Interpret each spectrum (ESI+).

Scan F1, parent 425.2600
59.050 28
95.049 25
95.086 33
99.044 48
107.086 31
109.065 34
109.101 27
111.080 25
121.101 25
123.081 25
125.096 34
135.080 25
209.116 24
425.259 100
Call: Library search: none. No confident formula. Low-mass fragments fit 121.101 C9H13+, 109.101 C8H13+, 109.065 C7H9O+, 107.086 C8H11+, 95.086 C7H11+, 59.050 C3H7O+. Elutes at 3.0 min.

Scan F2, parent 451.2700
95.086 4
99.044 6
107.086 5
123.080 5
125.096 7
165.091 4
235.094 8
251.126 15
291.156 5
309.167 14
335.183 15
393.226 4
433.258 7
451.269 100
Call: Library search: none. No confident formula. Mass differences fit H2O to 433.258. Low-mass fragments fit 107.086 C8H11+, 99.044 C5H7O2+, 95.086 C7H11+. Elutes at 2.9 min.

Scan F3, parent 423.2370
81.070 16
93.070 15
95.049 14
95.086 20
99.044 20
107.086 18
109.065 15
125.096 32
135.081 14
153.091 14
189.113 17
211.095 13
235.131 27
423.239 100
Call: Likely formula C21H36O7 ([M+Na]+, ion C21H36NaO7+). A better scan would help confirm this. (p = 0.74). Elutes at 3.1 min.

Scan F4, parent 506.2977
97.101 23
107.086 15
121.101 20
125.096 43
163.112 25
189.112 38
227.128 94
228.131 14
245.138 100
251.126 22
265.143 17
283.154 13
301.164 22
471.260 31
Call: Ion formula probably C24H44NO10+. (p = 0.81). Elutes at 3.0 min.

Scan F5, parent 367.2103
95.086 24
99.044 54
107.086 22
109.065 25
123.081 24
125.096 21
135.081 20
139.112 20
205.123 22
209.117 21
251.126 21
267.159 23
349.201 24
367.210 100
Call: Ion formula probably C18H32NaO6+. (p = 0.77). Elutes at 3.0 min.

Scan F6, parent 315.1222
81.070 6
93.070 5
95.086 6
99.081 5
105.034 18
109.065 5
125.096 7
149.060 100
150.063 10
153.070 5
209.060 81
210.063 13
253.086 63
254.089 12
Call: [M+H]+ of C18H18O5; a weak lead is Diethylene glycol dibenzoate, O=C(OCCOCCOC(=O)c1ccccc1)c1ccccc1 or something close to it. (p = 0.54). Elutes at 3.1 min.

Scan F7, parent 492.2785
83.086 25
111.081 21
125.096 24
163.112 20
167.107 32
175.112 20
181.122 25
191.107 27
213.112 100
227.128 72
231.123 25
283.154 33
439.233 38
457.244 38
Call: Ion formula probably C23H42NO10+. Elutes at 2.9 min.

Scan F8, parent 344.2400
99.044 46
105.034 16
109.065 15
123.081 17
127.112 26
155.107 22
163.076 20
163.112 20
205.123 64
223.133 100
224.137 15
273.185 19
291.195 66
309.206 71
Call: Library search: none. No confident formula. Elutes at 2.9 min.

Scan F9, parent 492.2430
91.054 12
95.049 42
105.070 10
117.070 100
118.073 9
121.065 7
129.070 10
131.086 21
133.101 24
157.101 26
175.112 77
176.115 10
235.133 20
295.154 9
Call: Likely formula C22H34O11 ([M+NH4]+, ion C22H38NO11+). (p = 0.89). Elutes at 3.0 min.

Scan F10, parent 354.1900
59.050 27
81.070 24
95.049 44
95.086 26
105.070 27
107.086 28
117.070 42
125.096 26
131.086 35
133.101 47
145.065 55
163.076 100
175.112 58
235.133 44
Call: Ion formula probably C16H29NNaO6+. This ion alone may not settle the call. (p = 0.71). Elutes at 3.1 min.

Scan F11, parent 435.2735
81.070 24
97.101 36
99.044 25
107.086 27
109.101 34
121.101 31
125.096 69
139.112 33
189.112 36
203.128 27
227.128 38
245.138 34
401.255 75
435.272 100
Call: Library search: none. No confident formula. Low-mass fragments fit 121.101 C9H13+, 109.101 C8H13+, 107.086 C8H11+, 97.101 C7H13+, 81.070 C6H9+. Elutes at 3.1 min.

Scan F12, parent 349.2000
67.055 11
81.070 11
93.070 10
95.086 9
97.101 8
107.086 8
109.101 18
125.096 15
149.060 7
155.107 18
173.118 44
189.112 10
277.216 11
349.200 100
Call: Ion formula probably C18H30NaO5+. (p = 0.67). Elutes at 3.0 min.

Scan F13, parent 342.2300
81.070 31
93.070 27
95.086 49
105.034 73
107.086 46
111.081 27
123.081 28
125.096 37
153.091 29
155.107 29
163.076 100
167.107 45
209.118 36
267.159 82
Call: Likely formula C18H28O5 ([M+NH4]+, ion C18H32NO5+). A better scan would help confirm this. (p = 0.71). Elutes at 3.1 min.

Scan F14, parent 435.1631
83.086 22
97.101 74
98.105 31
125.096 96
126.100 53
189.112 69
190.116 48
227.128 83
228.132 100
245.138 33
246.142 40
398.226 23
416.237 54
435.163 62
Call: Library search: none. No confident formula. Low-mass fragments fit 97.101 C7H13+, 83.086 C6H11+. Elutes at 3.0 min.

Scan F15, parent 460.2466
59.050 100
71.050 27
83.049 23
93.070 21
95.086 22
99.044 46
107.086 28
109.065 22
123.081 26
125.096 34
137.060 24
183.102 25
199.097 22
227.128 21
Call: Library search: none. Formula candidates: C22H39NO7P+, score 0.30. Low-mass fragments fit 107.086 C8H11+, 95.086 C7H11+, 93.070 C7H9+, 83.049 C5H7O+, 71.050 C4H7O+, 59.050 C3H7O+. Elutes at 3.0 min.

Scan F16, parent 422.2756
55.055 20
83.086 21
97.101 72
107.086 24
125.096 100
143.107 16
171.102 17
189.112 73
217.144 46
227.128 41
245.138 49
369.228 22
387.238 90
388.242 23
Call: Ion formula probably C20H40NO8+. Elutes at 2.9 min.

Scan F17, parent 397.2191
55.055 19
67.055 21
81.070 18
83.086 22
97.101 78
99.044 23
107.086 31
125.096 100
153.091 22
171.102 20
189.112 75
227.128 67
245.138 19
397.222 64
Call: Ion formula probably C19H34NaO7+. This ion alone may not settle the call. (p = 0.70). Elutes at 3.0 min.

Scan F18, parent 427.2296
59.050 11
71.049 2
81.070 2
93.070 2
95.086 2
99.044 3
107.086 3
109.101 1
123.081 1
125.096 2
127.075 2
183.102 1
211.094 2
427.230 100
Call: Likely formula C20H36O8 ([M+Na]+, ion C20H36NaO8+). (p = 0.87). Elutes at 2.9 min.

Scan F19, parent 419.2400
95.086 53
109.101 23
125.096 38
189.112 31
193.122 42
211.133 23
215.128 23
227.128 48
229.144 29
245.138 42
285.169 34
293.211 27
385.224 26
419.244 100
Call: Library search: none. Formula candidates: C19H35N2O8+, score 0.11. Low-mass fragments fit 109.101 C8H13+, 95.086 C7H11+. Elutes at 3.0 min.

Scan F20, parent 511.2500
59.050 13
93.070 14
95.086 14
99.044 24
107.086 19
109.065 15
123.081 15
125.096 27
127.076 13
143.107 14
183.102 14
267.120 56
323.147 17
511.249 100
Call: Ion formula probably C24H40NaO10+. (p = 0.88). Elutes at 3.0 min.

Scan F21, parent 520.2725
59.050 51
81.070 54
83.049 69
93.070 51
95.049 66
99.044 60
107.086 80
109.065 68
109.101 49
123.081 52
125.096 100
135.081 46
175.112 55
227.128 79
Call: Ion formula probably C26H43NNaO6S+. This ion alone may not settle the call. (p = 0.64). Elutes at 3.0 min.

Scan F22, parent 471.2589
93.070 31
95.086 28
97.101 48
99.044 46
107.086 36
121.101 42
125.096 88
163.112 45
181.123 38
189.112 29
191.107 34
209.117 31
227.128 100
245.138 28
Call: Ion formula probably C24H39O9+. (p = 0.88). Elutes at 3.1 min.

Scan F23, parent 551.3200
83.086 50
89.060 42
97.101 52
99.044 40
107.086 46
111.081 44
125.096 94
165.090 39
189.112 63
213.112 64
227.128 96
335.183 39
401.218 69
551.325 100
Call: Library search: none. No confident formula. Low-mass fragments fit 107.086 C8H11+, 97.101 C7H13+, 89.060 C4H9O2+, 83.086 C6H11+. Elutes at 3.1 min.

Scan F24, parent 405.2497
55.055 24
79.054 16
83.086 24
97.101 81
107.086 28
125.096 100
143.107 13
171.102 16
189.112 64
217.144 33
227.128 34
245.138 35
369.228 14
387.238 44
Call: Ion formula probably C20H37O8+. Elutes at 2.9 min.

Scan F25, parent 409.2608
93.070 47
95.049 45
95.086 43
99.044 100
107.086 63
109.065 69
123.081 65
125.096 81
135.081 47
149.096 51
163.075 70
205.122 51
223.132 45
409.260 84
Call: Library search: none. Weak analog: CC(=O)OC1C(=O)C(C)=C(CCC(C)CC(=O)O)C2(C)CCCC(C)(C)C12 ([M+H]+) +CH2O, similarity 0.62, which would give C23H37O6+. Formula candidates: C23H37O6+, score 0.28. Low-mass fragments fit 149.096 C10H13O+, 107.086 C8H11+, 95.086 C7H11+, 93.070 C7H9+. Elutes at 3.0 min.

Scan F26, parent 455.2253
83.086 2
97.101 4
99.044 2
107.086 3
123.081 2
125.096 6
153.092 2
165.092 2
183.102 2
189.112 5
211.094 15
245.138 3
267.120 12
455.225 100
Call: Ion formula probably C21H36NaO9+. Elutes at 3.0 min.

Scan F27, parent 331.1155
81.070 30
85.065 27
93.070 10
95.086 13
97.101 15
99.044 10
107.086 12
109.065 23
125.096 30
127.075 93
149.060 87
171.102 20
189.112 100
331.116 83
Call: Likely formula C16H20O6 ([M+Na]+, ion C16H20NaO6+). Class: Benzene and substituted derivatives. This ion alone may not settle the call. (p = 0.90). Elutes at 3.1 min.

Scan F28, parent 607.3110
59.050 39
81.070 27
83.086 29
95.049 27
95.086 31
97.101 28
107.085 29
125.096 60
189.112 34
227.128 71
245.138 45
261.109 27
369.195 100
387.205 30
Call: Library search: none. No confident formula. Low-mass fragments fit 107.085 C8H11+, 97.101 C7H13+, 95.086 C7H11+, 83.086 C6H11+, 81.070 C6H9+, 59.050 C3H7O+. Elutes at 3.0 min.

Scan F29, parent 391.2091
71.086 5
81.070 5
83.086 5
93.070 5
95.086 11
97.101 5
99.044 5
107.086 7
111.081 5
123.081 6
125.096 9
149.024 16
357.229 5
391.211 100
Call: Ion formula probably C22H31O6+. A better scan would help confirm this. (p = 0.87). Elutes at 2.9 min.

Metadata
Sample origin: Homo sapiens
MS platform: Q Exactive
Sample: time: day 1; extract: ethanol-water (9:1); method: C18 reverse phase, positive ESI, Q Exactive; material: oral cavity swab
Accession: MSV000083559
